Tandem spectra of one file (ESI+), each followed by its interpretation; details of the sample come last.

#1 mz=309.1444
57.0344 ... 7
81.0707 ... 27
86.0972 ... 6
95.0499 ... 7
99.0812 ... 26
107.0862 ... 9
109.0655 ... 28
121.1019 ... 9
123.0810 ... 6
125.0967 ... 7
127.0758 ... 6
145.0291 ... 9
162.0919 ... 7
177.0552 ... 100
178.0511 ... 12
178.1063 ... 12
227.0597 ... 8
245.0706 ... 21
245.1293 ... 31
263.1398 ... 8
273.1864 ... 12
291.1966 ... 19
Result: Likely formula C15H20N2O5 ([M+H]+, ion C15H21N2O5+). Retention time: 9.5 min.
Chance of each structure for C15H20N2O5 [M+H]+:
  COc1cc(C=CC(=O)NCCCC(N)C(=O)O)ccc1O (in silico) 8%
  COc1cc(C=CC(=O)NC(CCCN)C(=O)O)ccc1O (in silico) 7%
  none of these 85%
Peak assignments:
  57.0344 C3H5O+
  81.0707 C6H9+
  86.0972 C5H12N+
  95.0499 C6H7O+
  99.0812 C6H11O+
  107.0862 C8H11+
  109.0655 C7H9O+
  121.1019 C9H13+
  123.0810 C8H11O+
  125.0967 C8H13O+
  127.0758 C7H11O2+
  145.0291 C9H5O2+
  162.0919 C10H12NO+
  177.0552 C10H9O3+
  178.0511 C9H8NO3+
  245.1293 C14H17N2O2+
  263.1398 C14H19N2O3+

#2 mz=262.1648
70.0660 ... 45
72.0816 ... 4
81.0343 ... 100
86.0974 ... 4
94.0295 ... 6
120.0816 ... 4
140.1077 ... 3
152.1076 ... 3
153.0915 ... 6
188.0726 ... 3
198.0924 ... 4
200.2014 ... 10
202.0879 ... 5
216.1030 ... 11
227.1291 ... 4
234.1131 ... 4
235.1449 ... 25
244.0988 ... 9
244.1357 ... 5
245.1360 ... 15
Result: Tentative composition C12H24NO5+. Retention time: 9.5 min.
Peak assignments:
  70.0660 C4H8N+
  81.0343 C5H5O+
  86.0974 C5H12N+
  94.0295 C5H4NO+
  153.0915 C9H13O2+

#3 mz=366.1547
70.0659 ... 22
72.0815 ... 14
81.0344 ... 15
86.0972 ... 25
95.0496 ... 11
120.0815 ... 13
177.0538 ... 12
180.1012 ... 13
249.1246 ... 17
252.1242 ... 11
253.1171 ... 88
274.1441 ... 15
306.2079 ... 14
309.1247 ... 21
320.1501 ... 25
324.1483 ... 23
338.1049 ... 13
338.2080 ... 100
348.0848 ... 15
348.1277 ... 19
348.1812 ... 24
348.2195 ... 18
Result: Tentative composition C18H24NO7+. Retention time: 9.5 min.

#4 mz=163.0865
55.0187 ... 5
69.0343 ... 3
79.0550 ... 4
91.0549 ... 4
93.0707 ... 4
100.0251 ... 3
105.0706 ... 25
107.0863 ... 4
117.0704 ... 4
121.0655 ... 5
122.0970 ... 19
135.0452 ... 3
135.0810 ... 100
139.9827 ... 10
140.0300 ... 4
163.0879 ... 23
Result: Tentative composition C9H11N2O+. Retention time: 9.6 min.

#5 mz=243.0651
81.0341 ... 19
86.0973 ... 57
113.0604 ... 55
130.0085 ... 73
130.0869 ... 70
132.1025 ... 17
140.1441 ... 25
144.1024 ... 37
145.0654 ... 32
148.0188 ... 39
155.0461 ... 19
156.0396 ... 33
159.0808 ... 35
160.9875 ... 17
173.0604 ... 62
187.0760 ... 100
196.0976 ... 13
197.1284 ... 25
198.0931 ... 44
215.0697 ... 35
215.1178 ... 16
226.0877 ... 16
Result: Fragments with one fitting formula: 113.0604 C6H9O2+, 86.0973 C5H12N+, 81.0341 C5H5O+. Often a marker: 86.0973 (leucine or isoleucine immonium); isomers are possible. Retention time: 9.6 min.

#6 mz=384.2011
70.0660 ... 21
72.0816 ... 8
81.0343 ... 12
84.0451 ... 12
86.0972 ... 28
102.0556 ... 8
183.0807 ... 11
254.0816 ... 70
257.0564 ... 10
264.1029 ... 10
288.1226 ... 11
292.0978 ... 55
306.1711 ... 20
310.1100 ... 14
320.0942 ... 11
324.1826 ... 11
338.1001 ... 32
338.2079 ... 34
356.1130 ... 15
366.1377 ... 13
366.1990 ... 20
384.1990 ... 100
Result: Neutral losses: C2H4O2 to 324.1826. Fragments with one fitting formula: 102.0556 C4H8NO2+, 86.0972 C5H12N+, 84.0451 C4H6NO+, 81.0343 C5H5O+, 72.0816 C4H10N+, 70.0660 C4H8N+. Often a marker: 86.0972 (leucine or isoleucine immonium), 84.0451 (glutamate or glutamine fragment), 70.0660 (proline immonium); isomers are possible. Retention time: 9.6 min.

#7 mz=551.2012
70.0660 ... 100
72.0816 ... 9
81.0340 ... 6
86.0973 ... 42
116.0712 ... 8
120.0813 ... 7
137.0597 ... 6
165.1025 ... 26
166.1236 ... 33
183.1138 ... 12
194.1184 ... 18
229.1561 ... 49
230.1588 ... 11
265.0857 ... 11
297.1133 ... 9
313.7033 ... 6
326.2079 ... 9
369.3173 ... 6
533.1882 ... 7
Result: Formula candidates: C21H35N4O11S+, score 0.24. Fragments with one fitting formula: 166.1236 C10H16NO+, 120.0813 C8H10N+, 116.0712 C5H10NO2+, 86.0973 C5H12N+, 81.0340 C5H5O+, 72.0816 C4H10N+, 70.0660 C4H8N+. Often a marker: 86.0973 (leucine or isoleucine immonium), 70.0660 (proline immonium); isomers are possible. Retention time: 9.6 min.

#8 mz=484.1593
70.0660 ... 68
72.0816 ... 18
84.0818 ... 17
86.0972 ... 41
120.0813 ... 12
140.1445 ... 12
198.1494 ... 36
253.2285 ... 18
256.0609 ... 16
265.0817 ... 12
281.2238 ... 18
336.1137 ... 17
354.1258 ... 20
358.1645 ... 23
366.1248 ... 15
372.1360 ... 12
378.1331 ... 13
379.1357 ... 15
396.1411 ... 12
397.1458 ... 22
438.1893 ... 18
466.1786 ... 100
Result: Fragments with one fitting formula: 140.1445 C9H18N+, 120.0813 C8H10N+, 86.0972 C5H12N+, 84.0818 C5H10N+, 72.0816 C4H10N+, 70.0660 C4H8N+. Often a marker: 86.0972 (leucine or isoleucine immonium), 84.0818 (lysine or pipecolate immonium), 70.0660 (proline immonium); isomers are possible. Retention time: 9.6 min.

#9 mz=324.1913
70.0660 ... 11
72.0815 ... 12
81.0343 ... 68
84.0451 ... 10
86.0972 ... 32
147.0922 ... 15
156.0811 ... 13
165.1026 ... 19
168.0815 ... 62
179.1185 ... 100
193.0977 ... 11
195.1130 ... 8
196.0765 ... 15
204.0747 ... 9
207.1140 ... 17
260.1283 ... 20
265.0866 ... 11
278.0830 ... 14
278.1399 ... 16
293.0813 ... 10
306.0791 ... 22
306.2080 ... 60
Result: Formula candidates: C16H26N3O4+, score 0.45. Fragments with one fitting formula: 147.0922 C9H11N2+, 86.0972 C5H12N+, 84.0451 C4H6NO+, 81.0343 C5H5O+, 72.0815 C4H10N+, 70.0660 C4H8N+. Often a marker: 86.0972 (leucine or isoleucine immonium); isomers are possible. Retention time: 9.6 min.

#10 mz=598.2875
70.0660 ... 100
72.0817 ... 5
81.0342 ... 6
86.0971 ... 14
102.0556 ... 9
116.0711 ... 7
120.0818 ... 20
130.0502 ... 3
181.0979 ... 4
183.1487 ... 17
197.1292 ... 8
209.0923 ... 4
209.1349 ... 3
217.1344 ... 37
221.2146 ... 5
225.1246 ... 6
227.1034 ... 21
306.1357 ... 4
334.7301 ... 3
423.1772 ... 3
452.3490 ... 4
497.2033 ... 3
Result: Likely formula C30H39N5O8 ([M+H]+, ion C30H40N5O8+). Class: Carboxylic acids and derivatives. Retention time: 9.6 min.
Peak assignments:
  70.0660 C4H8N+
  72.0817 C4H10N+
  81.0342 C5H5O+
  86.0971 C5H12N+
  102.0556 C4H8NO2+
  116.0711 C5H10NO2+
  120.0818 C8H10N+
  181.0979 C9H13N2O2+
  197.1292 C10H17N2O2+
  209.0923 C10H13N2O3+
  217.1344 C13H17N2O+
  225.1246 C11H17N2O3+
  227.1034 C10H15N2O4+

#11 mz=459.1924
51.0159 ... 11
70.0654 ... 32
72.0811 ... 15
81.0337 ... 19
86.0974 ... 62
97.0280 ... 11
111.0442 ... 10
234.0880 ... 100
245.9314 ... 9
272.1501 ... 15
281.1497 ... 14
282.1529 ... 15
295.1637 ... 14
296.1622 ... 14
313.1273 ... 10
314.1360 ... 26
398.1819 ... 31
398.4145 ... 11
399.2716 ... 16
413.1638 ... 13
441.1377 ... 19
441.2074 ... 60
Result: Fragments with one fitting formula: 86.0974 C5H12N+, 81.0337 C5H5O+, 72.0811 C4H10N+, 70.0654 C4H8N+. Often a marker: 86.0974 (leucine or isoleucine immonium), 70.0654 (proline immonium); isomers are possible. Retention time: 9.6 min.

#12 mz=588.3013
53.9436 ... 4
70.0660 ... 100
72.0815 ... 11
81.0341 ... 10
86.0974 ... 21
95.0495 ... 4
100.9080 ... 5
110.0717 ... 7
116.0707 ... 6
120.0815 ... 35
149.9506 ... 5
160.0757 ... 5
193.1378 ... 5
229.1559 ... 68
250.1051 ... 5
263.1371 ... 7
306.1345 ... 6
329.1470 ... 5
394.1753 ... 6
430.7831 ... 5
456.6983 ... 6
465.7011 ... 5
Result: Fragments with one fitting formula: 120.0815 C8H10N+, 116.0707 C5H10NO2+, 110.0717 C5H8N3+, 86.0974 C5H12N+, 81.0341 C5H5O+, 72.0815 C4H10N+, 70.0660 C4H8N+. Often a marker: 120.0815 (phenylalanine immonium), 86.0974 (leucine or isoleucine immonium), 70.0660 (proline immonium); isomers are possible. Retention time: 9.6 min.

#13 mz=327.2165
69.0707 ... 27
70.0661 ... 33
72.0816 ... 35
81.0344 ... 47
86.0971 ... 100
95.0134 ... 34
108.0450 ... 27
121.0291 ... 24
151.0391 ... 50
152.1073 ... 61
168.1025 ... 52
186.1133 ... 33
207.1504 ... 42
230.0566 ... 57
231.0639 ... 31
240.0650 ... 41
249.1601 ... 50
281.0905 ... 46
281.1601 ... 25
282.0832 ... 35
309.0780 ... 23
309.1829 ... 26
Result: Fragments with one fitting formula: 108.0450 C6H6NO+, 95.0134 C5H3O2+, 86.0971 C5H12N+, 81.0344 C5H5O+, 72.0816 C4H10N+, 70.0661 C4H8N+, 69.0707 C5H9+. Often a marker: 86.0971 (leucine or isoleucine immonium), 70.0661 (proline immonium); isomers are possible. Retention time: 9.7 min.

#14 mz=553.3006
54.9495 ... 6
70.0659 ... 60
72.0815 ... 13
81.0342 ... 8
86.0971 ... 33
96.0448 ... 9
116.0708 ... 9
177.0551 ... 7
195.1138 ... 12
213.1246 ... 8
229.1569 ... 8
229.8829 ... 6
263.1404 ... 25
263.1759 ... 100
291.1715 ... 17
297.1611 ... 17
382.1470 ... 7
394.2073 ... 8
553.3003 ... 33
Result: Fragments with one fitting formula: 116.0708 C5H10NO2+, 96.0448 C5H6NO+, 86.0971 C5H12N+, 81.0342 C5H5O+, 72.0815 C4H10N+, 70.0659 C4H8N+. Often a marker: 86.0971 (leucine or isoleucine immonium), 70.0659 (proline immonium); isomers are possible. Retention time: 9.7 min.

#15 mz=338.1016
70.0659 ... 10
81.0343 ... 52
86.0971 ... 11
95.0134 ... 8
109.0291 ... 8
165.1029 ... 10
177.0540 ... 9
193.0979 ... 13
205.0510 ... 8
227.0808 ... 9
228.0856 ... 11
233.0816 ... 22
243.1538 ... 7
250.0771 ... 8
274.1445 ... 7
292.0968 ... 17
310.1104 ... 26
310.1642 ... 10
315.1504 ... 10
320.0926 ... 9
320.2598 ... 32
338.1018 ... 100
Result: Tentative composition C19H16NO5+. Retention time: 9.7 min.

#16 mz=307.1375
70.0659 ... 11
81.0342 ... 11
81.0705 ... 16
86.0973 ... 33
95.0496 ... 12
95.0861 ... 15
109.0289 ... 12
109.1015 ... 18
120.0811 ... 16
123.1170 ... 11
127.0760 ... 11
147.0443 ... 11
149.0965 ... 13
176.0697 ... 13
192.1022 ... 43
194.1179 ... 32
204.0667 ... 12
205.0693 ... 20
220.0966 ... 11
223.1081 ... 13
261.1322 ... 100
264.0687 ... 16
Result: Neutral losses: CH2O2 to 261.1322. Fragments with one fitting formula: 149.0965 C10H13O+, 127.0760 C7H11O2+, 123.1170 C9H15+, 120.0811 C8H10N+, 109.1015 C8H13+, 109.0289 C6H5O2+, 95.0861 C7H11+, 95.0496 C6H7O+, 86.0973 C5H12N+, 81.0705 C6H9+, 81.0342 C5H5O+, 70.0659 C4H8N+. Often a marker: 120.0811 (phenylalanine immonium), 86.0973 (leucine or isoleucine immonium); isomers are possible. Retention time: 9.7 min.

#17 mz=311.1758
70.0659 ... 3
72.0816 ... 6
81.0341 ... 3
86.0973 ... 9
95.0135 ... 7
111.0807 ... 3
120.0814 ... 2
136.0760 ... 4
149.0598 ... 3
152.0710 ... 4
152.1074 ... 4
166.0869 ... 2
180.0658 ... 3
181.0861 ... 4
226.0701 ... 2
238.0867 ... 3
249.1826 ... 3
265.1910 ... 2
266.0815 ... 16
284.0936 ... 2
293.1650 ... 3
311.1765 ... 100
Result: Fragments with one fitting formula: 152.1074 C9H14NO+, 152.0710 C8H10NO2+, 136.0760 C8H10NO+, 120.0814 C8H10N+, 111.0807 C7H11O+, 95.0135 C5H3O2+, 86.0973 C5H12N+, 81.0341 C5H5O+, 72.0816 C4H10N+, 70.0659 C4H8N+. Often a marker: 136.0760 (tyrosine immonium), 120.0814 (phenylalanine immonium), 86.0973 (leucine or isoleucine immonium); isomers are possible. Retention time: 9.7 min.

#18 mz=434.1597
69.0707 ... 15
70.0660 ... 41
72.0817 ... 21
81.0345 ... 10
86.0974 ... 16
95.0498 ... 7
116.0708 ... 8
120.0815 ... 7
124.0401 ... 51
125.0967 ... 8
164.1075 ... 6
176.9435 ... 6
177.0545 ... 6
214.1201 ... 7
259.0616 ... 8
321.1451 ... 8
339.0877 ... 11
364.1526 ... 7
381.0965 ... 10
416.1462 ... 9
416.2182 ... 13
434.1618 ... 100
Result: Formula candidates: C25H24NO6+, score 0.87; C17H28N3O8S+, score 0.09. If C25H24NO6+: main product ions: 339.0877 C19H15O6+, 259.0616 C14H11O5+, 177.0545 C10H9O3+, 164.1075 C10H14NO+, 125.0967 C8H13O+, 124.0401 C6H6NO2+, 120.0815 C8H10N+, 116.0708 C5H10NO2+, 95.0498 C6H7O+, 86.0974 C5H12N+, 81.0345 C5H5O+, 72.0817 C4H10N+, 70.0660 C4H8N+, 69.0707 C5H9+. Retention time: 9.7 min.

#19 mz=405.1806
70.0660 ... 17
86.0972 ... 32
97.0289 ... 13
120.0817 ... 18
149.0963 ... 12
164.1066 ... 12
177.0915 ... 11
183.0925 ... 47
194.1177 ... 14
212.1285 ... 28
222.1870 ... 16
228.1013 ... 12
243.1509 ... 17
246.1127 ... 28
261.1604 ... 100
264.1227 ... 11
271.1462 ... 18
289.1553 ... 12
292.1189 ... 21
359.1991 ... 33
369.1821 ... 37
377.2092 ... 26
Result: Formula candidates: C24H25N2O4+, score 0.46. Fragments with one fitting formula: 120.0817 C8H10N+, 97.0289 C5H5O2+, 86.0972 C5H12N+, 70.0660 C4H8N+. Often a marker: 120.0817 (phenylalanine immonium), 86.0972 (leucine or isoleucine immonium), 70.0660 (proline immonium); isomers are possible. Retention time: 9.7 min.

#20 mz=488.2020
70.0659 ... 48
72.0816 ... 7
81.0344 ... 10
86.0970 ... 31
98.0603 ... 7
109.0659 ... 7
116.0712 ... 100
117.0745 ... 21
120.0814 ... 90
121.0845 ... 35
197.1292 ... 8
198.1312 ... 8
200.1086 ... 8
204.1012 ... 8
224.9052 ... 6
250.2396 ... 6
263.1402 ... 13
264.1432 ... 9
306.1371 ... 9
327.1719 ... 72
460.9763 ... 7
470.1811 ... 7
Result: Fragments with one fitting formula: 120.0814 C8H10N+, 116.0712 C5H10NO2+, 109.0659 C7H9O+, 98.0603 C5H8NO+, 86.0970 C5H12N+, 81.0344 C5H5O+, 72.0816 C4H10N+, 70.0659 C4H8N+. Often a marker: 120.0814 (phenylalanine immonium), 86.0970 (leucine or isoleucine immonium), 70.0659 (proline immonium); isomers are possible. Retention time: 9.7 min.

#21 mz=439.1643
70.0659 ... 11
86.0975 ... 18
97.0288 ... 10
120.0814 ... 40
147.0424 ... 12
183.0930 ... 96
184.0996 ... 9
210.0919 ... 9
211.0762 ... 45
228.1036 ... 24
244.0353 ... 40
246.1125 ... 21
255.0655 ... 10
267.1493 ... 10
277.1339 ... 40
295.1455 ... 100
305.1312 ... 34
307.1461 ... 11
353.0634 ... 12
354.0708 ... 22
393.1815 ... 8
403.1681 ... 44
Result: Probably not a sample metabolite as such: calcium adduct ion, CaC15H33N3O7S+. Retention time: 9.7 min.

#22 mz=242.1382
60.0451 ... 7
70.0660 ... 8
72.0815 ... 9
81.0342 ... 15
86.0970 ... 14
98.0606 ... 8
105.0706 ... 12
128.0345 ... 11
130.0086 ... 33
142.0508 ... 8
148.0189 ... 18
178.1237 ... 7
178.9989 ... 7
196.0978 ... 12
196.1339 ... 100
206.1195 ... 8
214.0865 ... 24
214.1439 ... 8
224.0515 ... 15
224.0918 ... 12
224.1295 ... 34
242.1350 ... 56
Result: Likely formula C12H19NO4 ([M+H]+, ion C12H20NO4+). Retention time: 9.8 min.
Peak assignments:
  60.0451 C2H6NO+
  70.0660 C4H8N+
  72.0815 C4H10N+
  81.0342 C5H5O+
  86.0970 C5H12N+
  98.0606 C5H8NO+
  105.0706 C8H9+
  128.0345 C5H6NO3+
  142.0508 C6H8NO3+
  178.1237 C11H16NO+
  196.0978 C10H14NO3+
  196.1339 C11H18NO2+
  214.1439 C11H20NO3+
  224.1295 C12H18NO3+

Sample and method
Source given for the study: cereal vinegar sediment (food)
Mass spectrometer: Q Exactive HF-X
Extract: 80% methanol
Method: positive mode, HSS T3, Q Exactive HF-X
Material: cereal vinegar sediment
Study: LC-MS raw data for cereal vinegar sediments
Tags: cereal vinegar sediment, LC-MS
